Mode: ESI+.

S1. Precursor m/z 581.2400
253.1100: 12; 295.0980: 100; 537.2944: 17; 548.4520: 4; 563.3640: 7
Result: Tentative composition C33H33N4O6+. This scan alone may not settle the call. Retention 2.4 min.
Peak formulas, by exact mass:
295.0980 C19H11N4+
253.1100 C16H15NO2+•

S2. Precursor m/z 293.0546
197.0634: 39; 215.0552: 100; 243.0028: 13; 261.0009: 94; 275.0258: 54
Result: Reads as inorganic or metal-containing ion. This scan alone may not settle the call. Retention 2.4 min.

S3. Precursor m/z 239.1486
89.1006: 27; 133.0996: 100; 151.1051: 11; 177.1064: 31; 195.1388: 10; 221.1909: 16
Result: The ion is C10H23O6+. This scan alone may not settle the call. Some main peaks are unassigned, so the spectrum may be mixed. Retention 2.5 min.

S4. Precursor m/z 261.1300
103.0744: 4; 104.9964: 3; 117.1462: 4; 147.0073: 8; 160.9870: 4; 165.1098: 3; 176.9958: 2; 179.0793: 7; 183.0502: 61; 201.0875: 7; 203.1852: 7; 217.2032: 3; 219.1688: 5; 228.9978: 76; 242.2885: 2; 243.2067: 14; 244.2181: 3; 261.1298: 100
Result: The ion is C10H22NaO6+. This ion alone may not settle the call. Some main peaks are unassigned, so the spectrum may be mixed. Retention 2.7 min.

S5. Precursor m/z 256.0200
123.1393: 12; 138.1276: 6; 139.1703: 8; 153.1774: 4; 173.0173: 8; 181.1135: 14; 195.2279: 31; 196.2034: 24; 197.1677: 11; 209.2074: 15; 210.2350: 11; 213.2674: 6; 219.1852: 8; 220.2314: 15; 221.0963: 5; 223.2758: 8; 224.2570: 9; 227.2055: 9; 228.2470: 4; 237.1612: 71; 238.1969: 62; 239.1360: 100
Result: Tentative composition C9H10N3O2S2+. Some main peaks are unassigned, so the spectrum may be mixed. Retention 2.8 min.

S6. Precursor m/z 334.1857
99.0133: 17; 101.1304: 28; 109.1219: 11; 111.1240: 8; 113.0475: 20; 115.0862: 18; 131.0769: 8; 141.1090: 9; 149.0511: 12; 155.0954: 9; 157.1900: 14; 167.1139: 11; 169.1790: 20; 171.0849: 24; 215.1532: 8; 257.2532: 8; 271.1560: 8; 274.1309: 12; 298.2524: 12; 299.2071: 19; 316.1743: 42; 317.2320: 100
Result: The ion is C15H28NO7+. This scan alone may not settle the call. Some main peaks are unassigned, so the spectrum may be mixed. Retention 2.9 min.

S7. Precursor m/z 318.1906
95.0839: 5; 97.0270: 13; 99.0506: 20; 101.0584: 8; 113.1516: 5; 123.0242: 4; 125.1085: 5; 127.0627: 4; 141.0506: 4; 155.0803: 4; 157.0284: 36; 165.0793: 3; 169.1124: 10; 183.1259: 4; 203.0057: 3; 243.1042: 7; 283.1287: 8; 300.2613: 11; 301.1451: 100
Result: The ion is C15H28NO6+. This scan alone may not settle the call. Some main peaks are unassigned, so the spectrum may be mixed. Retention 2.9 min.

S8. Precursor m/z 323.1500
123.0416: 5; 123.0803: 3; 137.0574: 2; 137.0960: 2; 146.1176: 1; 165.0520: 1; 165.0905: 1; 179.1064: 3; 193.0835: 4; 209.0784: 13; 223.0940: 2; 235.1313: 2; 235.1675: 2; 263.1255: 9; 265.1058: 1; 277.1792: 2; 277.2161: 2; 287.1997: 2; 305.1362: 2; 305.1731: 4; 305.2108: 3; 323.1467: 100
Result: Small ions: 146.1176 C7H16NO2+, 137.0960 C9H13O+, 123.0803 C8H11O+. Retention 2.9 min.

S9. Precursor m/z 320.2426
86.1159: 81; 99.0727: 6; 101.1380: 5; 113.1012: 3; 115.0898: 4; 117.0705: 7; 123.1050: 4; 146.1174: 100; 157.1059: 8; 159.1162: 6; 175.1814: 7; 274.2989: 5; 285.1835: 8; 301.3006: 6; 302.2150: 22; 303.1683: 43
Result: Tentative composition C16H34NO5+. This scan alone may not settle the call. Retention 2.9 min.

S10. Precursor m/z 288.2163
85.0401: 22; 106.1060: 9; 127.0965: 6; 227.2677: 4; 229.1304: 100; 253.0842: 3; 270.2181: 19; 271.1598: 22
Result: Tentative composition C15H30NO4+. Retention 2.9 min.

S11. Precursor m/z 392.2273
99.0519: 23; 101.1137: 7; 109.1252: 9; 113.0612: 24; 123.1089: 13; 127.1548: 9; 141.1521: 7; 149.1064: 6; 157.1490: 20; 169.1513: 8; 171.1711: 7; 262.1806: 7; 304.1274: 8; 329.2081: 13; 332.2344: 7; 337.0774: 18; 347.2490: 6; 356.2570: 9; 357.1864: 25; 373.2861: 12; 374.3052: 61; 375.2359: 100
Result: Tentative composition C19H30N5O4+. This scan alone may not settle the call. Some main peaks are unassigned, so the spectrum may be mixed. Retention 3.0 min.

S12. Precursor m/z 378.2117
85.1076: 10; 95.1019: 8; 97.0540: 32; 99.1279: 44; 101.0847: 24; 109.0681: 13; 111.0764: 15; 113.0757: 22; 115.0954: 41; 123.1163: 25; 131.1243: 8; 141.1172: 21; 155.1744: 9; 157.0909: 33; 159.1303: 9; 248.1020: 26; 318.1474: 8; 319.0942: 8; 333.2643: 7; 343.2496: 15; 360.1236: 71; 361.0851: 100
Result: Small ions: 123.1163 C9H15+. Retention 3.0 min.

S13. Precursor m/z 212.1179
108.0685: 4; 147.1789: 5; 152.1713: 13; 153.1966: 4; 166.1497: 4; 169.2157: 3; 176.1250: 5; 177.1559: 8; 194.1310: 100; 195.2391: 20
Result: Tentative composition C13H14N3+. This scan alone may not settle the call. Some main peaks are unassigned, so the spectrum may be mixed. Retention 3.0 min.

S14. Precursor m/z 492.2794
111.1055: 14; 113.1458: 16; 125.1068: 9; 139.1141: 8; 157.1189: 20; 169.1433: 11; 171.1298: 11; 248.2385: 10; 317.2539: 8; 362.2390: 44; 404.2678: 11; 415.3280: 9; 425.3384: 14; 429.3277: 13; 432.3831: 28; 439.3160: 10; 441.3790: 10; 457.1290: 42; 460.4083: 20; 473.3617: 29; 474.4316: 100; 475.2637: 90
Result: The ion is C23H42NO10+. This scan alone may not settle the call. Some main peaks are unassigned, so the spectrum may be mixed. Retention 3.0 min.

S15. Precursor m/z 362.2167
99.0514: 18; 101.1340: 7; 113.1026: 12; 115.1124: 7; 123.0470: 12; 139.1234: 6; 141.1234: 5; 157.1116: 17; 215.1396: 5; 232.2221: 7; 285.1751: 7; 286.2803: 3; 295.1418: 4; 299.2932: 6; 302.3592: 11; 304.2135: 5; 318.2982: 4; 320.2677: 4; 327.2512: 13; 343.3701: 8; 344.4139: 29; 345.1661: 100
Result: The ion is C17H32NO7+. This scan alone may not settle the call. Some main peaks are unassigned, so the spectrum may be mixed. Retention 3.1 min.

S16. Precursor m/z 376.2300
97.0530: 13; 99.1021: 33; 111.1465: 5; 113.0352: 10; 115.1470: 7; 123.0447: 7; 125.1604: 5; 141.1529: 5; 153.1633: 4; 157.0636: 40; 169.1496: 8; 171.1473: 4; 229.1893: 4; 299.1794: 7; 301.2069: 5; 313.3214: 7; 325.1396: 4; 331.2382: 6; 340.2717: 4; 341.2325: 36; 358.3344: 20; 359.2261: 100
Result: Small ions: 123.0447 C7H7O2+, 115.1470 C8H19+. Retention 3.1 min.

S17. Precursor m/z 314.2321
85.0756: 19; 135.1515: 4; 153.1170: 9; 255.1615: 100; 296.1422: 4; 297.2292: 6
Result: The ion is C17H32NO4+. This scan alone may not settle the call. Retention 3.1 min.

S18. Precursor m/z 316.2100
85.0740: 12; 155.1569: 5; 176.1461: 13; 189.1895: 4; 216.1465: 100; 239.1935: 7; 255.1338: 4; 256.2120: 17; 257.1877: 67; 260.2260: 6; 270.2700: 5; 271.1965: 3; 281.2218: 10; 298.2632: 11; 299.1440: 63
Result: Tentative composition C16H30NO5+. This scan alone may not settle the call. Some main peaks are unassigned, so the spectrum may be mixed. Retention 3.2 min.

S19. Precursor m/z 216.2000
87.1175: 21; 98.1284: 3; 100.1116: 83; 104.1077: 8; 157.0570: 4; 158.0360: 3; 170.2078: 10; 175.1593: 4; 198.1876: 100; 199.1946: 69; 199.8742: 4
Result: Unknown. Retention 3.3 min.

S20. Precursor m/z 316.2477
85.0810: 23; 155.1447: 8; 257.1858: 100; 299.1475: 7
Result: The ion is C17H34NO4+. This scan alone may not settle the call. Some main peaks are unassigned, so the spectrum may be mixed. Retention 3.4 min.

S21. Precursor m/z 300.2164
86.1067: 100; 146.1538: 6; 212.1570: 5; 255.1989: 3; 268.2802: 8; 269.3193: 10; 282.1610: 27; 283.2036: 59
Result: Tentative composition C16H30NO4+. This scan alone may not settle the call. Retention 3.4 min.

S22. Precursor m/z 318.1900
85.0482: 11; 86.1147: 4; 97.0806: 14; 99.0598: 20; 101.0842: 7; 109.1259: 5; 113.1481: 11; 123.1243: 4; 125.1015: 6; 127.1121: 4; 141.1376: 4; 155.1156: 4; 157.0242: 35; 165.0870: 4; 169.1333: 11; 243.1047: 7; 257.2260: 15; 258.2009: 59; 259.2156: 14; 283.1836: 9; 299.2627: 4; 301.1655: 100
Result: Tentative composition C15H28NO6+. This scan alone may not settle the call. Retention 3.5 min.

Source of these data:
Acquired on: LTQ Velos ETD
Study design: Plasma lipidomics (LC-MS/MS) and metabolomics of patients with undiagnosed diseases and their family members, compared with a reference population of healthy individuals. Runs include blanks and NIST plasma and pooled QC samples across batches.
Run details: run type: pooled QC; method: LC-MS/MS lipidomics, positive mode
Dataset: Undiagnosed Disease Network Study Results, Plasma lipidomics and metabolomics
